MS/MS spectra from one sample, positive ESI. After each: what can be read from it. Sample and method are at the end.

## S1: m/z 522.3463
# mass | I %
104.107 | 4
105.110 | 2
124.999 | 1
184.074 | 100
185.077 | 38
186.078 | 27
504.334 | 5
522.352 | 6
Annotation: A weak lead: LPC 18:2, C26H50NO7P, [M+H]+. What was isolated is the M+2 isotope of that ion. Confidence 0.58. RT = 6.6 min

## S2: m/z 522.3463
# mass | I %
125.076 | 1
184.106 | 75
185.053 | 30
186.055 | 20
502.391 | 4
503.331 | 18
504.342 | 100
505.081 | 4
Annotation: Ion formula probably C26H51NO7P+. What was isolated is the M+2 isotope of that ion. RT = 6.6 min

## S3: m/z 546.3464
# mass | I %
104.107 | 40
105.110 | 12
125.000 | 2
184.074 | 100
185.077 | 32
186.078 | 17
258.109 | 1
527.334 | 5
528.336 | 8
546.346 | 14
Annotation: Ion formula probably C28H51NO7P+. What was isolated is the M+2 isotope of that ion. Confidence 0.56. RT = 6.7 min

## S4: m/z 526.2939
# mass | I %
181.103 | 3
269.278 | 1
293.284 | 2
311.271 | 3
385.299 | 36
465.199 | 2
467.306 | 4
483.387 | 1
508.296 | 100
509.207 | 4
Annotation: Ion formula probably C30H36N7O2+. This scan alone may not settle the call. RT = 6.7 min

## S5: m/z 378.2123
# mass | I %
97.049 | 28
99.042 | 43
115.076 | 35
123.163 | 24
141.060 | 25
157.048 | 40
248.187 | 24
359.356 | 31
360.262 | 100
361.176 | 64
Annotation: Fragments with one fitting formula: 115.076 C6H11O2+. No formula scored well. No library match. RT = 6.8 min

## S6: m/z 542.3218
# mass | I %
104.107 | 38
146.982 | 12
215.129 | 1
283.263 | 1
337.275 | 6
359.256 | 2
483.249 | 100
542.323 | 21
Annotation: Likely formula C26H50NO7P ([M+Na]+, ion C26H50NNaO7P+). Likely class: Glycerophospholipids. Confidence 0.97. RT = 6.8 min.
Peaks:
- 104.107 C5H14NO+
- 146.982 C2H5NaO4P+
- 337.275 C21H37O3+
- 483.249 C23H41NaO7P+ (C3H9N lost)
- 542.323 C26H50NNaO7P+ (precursor)

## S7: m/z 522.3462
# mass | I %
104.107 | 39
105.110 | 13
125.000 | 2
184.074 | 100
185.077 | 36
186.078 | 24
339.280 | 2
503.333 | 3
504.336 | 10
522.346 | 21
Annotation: Probably LPC 18:2, C26H50NO7P, as [M+H]+. What was isolated is the M+2 isotope of that ion. Confidence 0.75. RT = 6.8 min

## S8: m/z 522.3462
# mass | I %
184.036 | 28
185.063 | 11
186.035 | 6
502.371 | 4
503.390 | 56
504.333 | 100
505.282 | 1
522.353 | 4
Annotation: The ion is C26H51NO7P+. What was isolated is the M+2 isotope of that ion. RT = 6.8 min

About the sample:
Source: Homo sapiens
Mass spectrometer: LTQ Velos ETD
Study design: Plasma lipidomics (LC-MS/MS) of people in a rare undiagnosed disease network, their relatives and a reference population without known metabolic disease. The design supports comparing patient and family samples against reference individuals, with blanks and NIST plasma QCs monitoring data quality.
This injection: clinical group: reference population, no known metabolic disease; material: blood plasma; method: LC-MS/MS lipidomics positive mode
Project: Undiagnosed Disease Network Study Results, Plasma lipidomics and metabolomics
